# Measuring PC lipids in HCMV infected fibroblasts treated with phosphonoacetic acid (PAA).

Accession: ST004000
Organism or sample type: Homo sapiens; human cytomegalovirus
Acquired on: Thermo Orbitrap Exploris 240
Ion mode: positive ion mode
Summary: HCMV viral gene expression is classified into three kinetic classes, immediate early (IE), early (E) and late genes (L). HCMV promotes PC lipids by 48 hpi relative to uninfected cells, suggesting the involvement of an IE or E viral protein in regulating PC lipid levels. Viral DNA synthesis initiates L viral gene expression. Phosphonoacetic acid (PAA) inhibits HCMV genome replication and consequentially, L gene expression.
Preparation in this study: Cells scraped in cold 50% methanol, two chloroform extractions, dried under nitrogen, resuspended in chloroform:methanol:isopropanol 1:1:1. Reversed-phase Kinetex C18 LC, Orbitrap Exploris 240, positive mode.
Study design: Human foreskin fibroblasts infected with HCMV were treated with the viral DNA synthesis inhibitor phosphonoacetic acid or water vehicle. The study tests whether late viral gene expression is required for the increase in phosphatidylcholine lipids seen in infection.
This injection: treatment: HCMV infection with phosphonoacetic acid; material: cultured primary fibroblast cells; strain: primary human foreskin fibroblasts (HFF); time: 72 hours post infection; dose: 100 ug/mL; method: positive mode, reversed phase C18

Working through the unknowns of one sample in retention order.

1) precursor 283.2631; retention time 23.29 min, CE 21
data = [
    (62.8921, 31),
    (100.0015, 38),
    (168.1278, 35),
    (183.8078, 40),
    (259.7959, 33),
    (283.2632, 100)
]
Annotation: Tentative composition C18H35O2+. Some main peaks are unassigned, so the spectrum may be mixed.

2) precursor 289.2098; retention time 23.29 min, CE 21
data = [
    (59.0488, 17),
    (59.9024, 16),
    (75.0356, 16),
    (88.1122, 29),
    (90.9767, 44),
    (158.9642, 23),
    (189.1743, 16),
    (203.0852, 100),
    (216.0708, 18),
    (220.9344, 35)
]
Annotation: Likely inorganic or metal-containing ion. A better scan would help confirm this. (p = 0.78) The spectrum may be mixed.

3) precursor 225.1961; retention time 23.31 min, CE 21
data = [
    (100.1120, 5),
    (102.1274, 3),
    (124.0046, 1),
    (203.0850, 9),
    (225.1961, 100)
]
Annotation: Tentative composition C13H25N2O+.

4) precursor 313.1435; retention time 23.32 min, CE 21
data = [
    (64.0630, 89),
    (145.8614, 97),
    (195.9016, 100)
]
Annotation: Tentative composition C19H21O4+. A better scan would help confirm this. Some main peaks are unassigned, so the spectrum may be mixed.

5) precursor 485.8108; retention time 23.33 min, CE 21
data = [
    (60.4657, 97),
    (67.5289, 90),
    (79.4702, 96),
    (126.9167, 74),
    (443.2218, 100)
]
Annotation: Likely inorganic or metal-containing ion. A better scan would help confirm this. (p = 0.78)

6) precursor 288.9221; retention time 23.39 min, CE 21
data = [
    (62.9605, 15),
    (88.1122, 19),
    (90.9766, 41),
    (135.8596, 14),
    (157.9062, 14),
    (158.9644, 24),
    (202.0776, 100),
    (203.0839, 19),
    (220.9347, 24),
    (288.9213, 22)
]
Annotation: Likely inorganic or metal-containing ion. (p = 0.80)

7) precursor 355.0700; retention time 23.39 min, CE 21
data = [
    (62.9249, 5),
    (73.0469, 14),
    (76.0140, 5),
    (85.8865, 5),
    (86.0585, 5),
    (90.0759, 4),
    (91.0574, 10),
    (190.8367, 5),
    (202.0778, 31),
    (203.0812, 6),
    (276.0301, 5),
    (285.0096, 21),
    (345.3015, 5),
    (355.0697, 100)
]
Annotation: Likely siloxane background ion. (p = 0.95)

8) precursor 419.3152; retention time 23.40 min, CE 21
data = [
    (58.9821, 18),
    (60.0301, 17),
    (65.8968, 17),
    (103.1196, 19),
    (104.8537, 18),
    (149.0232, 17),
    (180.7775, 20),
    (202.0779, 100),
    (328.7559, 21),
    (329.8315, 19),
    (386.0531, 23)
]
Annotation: Ranked ion formulas (unconfirmed): C26H43O4+ (score 0.12, explains 26%). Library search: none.

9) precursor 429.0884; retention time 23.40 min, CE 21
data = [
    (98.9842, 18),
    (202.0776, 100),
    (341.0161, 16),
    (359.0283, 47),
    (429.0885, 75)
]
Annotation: Likely siloxane background ion. A better scan would help confirm this. (p = 0.93) The spectrum may be mixed.

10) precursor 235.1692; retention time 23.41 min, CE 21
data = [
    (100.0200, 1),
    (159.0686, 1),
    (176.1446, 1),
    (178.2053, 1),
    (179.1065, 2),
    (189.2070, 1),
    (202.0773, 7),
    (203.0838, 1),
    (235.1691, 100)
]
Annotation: Tentative composition C15H23O2+. A better scan would help confirm this.

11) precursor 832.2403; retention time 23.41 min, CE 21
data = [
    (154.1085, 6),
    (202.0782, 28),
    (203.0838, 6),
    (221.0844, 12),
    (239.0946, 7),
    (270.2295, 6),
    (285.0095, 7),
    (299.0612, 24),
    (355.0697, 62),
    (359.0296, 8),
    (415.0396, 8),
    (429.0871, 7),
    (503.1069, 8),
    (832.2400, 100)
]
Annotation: Likely siloxane background ion. (p = 0.95)

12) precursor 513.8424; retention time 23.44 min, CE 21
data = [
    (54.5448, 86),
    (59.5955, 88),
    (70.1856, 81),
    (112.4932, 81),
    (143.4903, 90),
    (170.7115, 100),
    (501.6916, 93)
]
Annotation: Likely inorganic or metal-containing ion. A better scan would help confirm this. (p = 0.78)

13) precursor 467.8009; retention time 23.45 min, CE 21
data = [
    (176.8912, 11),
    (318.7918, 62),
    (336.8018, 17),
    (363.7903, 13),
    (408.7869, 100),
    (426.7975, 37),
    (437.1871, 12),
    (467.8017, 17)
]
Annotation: Likely inorganic or metal-containing ion. (p = 0.80) The spectrum may be mixed.

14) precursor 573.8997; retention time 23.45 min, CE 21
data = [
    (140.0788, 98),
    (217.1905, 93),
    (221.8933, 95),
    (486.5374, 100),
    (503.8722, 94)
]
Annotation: Likely inorganic or metal-containing ion. (p = 0.65)

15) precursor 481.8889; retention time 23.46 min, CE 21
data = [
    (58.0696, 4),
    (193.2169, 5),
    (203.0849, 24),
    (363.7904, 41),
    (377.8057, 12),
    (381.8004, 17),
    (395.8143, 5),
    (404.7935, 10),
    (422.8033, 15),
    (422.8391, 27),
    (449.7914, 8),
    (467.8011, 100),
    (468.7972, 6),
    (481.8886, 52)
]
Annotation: Likely inorganic or metal-containing ion. (p = 0.80) The spectrum may be mixed.
